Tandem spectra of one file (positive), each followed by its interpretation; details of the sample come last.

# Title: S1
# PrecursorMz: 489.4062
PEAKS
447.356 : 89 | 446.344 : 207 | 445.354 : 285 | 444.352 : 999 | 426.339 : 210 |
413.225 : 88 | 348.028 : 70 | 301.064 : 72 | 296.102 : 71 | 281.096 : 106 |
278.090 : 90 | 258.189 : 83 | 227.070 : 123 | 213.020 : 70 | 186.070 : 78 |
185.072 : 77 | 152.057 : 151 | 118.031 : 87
Neutral losses: C2H7N to 444.352. Candidate ion formulas, none certain: C30H53N2O3+ (score 0.24, explains 58%). tR 18.5 min.

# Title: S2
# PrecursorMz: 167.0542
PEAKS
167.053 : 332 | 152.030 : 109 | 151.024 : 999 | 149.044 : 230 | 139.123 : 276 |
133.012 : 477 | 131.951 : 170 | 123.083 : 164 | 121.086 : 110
Best ion formula, uncertain: C5H11O6+. A better scan would help confirm this. (p = 0.80). tR 18.6 min.
Peak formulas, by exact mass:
- m/z 151.024 C4H7O6+
- m/z 149.044 C5H9O5+
- m/z 133.012 C4H5O5+
Ranked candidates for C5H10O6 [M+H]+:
- Xylonic acid, O=C(O)C(O)C(O)C(O)CO: 0.25
- Xylan,Birch, OC1OC(O)C(O)C(O)C1O: 0.03
- other: 0.72

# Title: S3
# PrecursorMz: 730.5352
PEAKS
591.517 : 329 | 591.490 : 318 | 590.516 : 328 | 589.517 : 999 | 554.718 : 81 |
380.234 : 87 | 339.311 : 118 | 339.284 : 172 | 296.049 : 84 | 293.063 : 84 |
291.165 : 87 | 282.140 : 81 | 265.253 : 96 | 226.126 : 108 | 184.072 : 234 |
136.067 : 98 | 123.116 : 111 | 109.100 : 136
Best ion formula, uncertain: C40H77NO8P+. Class: Glycerophospholipids. (p = 0.88). tR 18.8 min.
Peak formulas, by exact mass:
- m/z 590.516 C37H68NO4+
- m/z 589.517 C38H69O4+
- m/z 265.253 C18H33O+
- m/z 184.072 C5H15NO4P+
- m/z 123.116 C9H15+
- m/z 109.100 C8H13+

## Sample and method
Organism listed for the study: Colostethus panamansis
Acquired on: maXis
Setting: dorsal skin
Extract: ethyl acetate
Medium: R2A broth
Title: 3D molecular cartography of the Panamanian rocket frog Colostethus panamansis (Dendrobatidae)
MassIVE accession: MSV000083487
